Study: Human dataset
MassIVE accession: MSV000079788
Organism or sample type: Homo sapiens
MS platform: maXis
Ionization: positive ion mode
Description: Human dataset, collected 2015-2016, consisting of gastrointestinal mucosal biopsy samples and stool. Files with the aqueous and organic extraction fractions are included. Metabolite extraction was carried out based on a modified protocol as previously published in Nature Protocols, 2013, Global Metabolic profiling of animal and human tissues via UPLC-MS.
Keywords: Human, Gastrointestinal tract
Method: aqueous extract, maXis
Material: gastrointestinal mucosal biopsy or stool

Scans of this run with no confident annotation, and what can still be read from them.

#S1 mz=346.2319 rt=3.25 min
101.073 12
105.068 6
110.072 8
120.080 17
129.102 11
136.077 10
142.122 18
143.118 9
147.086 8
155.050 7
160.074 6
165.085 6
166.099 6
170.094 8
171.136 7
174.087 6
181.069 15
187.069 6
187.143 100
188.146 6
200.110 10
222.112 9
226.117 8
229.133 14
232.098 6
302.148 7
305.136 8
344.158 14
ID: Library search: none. No formula scored well. Small ions: 143.118 C7H15N2O+, 120.080 C8H10N+. Commonly read as 120.080 (phenylalanine immonium), though other structures fit.

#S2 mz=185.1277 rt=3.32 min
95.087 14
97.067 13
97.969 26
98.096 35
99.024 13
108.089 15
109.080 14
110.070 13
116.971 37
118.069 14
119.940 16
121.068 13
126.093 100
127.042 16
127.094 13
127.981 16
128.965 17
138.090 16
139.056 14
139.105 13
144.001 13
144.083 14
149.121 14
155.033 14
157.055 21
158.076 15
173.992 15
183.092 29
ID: Likely formula C9H16N2O2 ([M+H]+, ion C9H17N2O2+). Much of the strong signal is not assigned to this ion.

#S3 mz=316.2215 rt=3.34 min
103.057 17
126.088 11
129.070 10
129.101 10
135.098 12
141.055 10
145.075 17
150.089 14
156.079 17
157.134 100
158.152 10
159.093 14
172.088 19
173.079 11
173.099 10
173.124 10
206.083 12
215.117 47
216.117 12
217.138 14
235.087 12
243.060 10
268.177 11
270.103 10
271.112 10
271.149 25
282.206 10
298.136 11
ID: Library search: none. No formula scored well. Small ions: 157.134 C8H17N2O+, 141.055 C7H9O3+.

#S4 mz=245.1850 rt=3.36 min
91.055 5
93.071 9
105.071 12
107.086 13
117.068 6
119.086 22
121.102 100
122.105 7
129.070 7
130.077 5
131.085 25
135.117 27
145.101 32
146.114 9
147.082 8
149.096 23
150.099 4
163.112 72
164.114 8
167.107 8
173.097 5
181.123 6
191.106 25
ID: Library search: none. Formula candidates: C12H25N2O3+ (77% of fragment height).

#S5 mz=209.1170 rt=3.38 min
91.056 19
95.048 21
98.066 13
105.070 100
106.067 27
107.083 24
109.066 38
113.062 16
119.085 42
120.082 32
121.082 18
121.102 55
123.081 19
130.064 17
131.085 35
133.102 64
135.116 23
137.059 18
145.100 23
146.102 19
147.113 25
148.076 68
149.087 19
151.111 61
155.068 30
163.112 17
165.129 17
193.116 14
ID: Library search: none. No formula scored well. Mass differences fit CH2O2 to 163.112, CH2O2 + H2O to 145.100. Small ions: 145.100 C11H13+, 131.085 C10H11+, 130.064 C9H8N+, 123.081 C8H11O+, 105.070 C8H9+. Commonly read as 130.064 (indole methylene), though other structures fit.

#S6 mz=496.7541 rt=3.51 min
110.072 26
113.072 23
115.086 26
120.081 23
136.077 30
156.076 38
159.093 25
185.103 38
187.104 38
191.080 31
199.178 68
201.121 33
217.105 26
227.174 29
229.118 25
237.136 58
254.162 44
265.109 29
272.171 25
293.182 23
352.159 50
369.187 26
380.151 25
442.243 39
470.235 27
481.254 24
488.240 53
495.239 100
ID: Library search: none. No formula scored well. Small ions: 120.081 C8H10N+, 115.086 C5H11N2O+. Commonly read as 120.081 (phenylalanine immonium), though other structures fit.

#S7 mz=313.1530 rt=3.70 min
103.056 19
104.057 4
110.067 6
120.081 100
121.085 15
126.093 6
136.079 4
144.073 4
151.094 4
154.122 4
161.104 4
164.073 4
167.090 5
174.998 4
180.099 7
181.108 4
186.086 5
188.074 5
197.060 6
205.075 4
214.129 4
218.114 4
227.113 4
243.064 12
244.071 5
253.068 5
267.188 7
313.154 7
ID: [M+H]+ of C18H20N2O3; a weak lead is Phe-Phe, NC(Cc1ccccc1)C(=O)NC(Cc1ccccc1)C(=O)O or something close to it. Likely class: Carboxylic acids and derivatives. Confidence 0.58.
Candidates for C18H20N2O3 [M+H]+, with the chance of each: Phe-Phe, NC(Cc1ccccc1)C(=O)NC(Cc1ccccc1)C(=O)O (0.58) | none of these (0.42)
Peaks: 120.081: C8H10N+ | 154.122: C9H16NO+ | 197.060: C13H9O2+ | 313.154: precursor

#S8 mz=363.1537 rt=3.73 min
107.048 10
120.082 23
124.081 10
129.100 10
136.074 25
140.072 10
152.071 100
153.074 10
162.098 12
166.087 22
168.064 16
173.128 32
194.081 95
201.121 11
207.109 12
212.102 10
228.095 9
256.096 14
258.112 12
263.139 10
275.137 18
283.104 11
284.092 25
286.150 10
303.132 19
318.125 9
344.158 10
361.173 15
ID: Likely formula C18H22N2O6 ([M+H]+, ion C18H23N2O6+). Confidence 0.74.
Peaks: 107.048: C7H7O+ | 152.071: C8H10NO2+ | 166.087: C9H12NO2+ | 168.064: C8H10NO3+ | 173.128: C8H17N2O2+ | 194.081: C10H12NO3+ | 256.096: C15H14NO3+ | 258.112: C15H16NO3+ | 263.139: C14H19N2O3+ | 275.137: C15H19N2O3+ (C3H4O3 lost) | 283.104: C13H17NO6+• | 284.092: C16H14NO4+ (C2H9NO2 lost) | 303.132: C16H19N2O4+ (C2H4O2 lost)

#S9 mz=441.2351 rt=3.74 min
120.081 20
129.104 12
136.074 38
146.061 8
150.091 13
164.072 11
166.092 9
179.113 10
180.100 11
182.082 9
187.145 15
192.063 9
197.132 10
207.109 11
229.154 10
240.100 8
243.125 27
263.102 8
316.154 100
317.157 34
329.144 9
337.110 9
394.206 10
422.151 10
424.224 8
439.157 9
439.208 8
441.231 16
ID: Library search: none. No formula scored well. Small ions: 120.081 C8H10N+. Commonly read as 120.081 (phenylalanine immonium), though other structures fit.

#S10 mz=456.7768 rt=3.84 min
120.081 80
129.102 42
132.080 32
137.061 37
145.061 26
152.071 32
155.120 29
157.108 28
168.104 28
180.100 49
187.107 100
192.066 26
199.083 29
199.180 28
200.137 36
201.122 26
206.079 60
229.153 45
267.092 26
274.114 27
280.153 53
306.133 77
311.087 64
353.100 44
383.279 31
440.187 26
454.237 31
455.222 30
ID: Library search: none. No formula scored well. Small ions: 152.071 C8H10NO2+, 132.080 C9H10N+, 120.081 C8H10N+. Commonly read as 120.081 (phenylalanine immonium), though other structures fit.

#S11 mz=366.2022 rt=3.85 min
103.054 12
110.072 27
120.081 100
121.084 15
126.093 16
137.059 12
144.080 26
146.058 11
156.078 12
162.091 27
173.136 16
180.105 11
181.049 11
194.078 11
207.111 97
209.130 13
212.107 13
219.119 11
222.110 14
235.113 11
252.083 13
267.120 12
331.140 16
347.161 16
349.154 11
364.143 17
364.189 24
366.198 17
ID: Likely formula C18H27N3O5 ([M+H]+, ion C18H28N3O5+). Confidence 0.73.
Candidates for C18H27N3O5 [M+H]+, with the chance of each: CC(C)CC(NC(=O)C(Cc1ccccc1)NC(=O)C(O)CN)C(=O)O (0.06) | Ser-Phe-Leu, CC(C)CC(NC(=O)C(Cc1ccccc1)NC(=O)C(N)CO)C(=O)O (0.05) | Ser-Phe-Ile, CCC(C)C(NC(=O)C(Cc1ccccc1)NC(=O)C(N)CO)C(=O)O (0.05) | CCC(C)C(NC(=O)C(Cc1ccccc1)NC(=O)C(O)CN)C(=O)O (0.03) | Phe-Ser-Ile, CCC(C)C(NC(=O)C(CO)NC(=O)C(N)Cc1ccccc1)C(=O)O (0.03) | none of these (0.78)
Peaks: 103.054: C8H7+ | 110.072: C5H8N3+ | 120.081: C8H10N+ | 137.059: C8H9O2+ | 144.080: C10H10N+ | 162.091: C10H12NO+ | 181.049: C9H9O4+ | 194.078: C5H12N3O5+ | 207.111: C11H15N2O2+ | 222.110: C7H16N3O5+ | 267.120: C12H17N3O4+• | 366.198: precursor

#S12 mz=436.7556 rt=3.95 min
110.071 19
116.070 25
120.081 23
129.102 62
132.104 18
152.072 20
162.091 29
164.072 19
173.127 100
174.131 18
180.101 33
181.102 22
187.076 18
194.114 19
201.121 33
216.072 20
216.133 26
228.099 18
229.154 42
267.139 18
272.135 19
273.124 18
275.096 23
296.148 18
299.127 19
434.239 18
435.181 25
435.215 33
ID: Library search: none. No formula scored well. Small ions: 120.081 C8H10N+, 116.070 C5H10NO2+. Commonly read as 120.081 (phenylalanine immonium), though other structures fit.

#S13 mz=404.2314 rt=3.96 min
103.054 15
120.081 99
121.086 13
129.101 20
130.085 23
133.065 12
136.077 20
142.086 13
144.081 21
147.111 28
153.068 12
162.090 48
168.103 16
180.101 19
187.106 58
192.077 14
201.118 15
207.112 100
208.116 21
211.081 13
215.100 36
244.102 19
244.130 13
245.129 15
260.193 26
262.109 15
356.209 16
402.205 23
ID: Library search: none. No formula scored well. Small ions: 144.081 C10H10N+, 136.077 C8H10NO+, 120.081 C8H10N+, 103.054 C8H7+. Commonly read as 136.077 (tyrosine immonium), 120.081 (phenylalanine immonium), though other structures fit.

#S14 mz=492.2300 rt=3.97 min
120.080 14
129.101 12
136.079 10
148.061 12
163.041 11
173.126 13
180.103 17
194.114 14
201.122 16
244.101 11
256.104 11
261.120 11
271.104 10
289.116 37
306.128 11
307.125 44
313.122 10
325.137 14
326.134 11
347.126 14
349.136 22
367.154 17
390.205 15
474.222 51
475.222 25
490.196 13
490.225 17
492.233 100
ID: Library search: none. Formula candidates: C22H35N3NaO8+ (76% of fragment height). Mass differences fit H2O to 474.222. Small ions: 120.080 C8H10N+. Commonly read as 120.080 (phenylalanine immonium), though other structures fit.

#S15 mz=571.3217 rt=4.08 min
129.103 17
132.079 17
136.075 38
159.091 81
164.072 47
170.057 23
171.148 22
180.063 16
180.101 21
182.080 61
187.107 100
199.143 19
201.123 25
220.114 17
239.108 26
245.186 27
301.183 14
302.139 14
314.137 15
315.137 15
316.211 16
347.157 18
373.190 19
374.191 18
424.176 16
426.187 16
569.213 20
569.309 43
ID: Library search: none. No formula scored well. Small ions: 159.091 C10H11N2+, 129.103 C6H13N2O+. Commonly read as 159.091 (tryptophan immonium), though other structures fit.
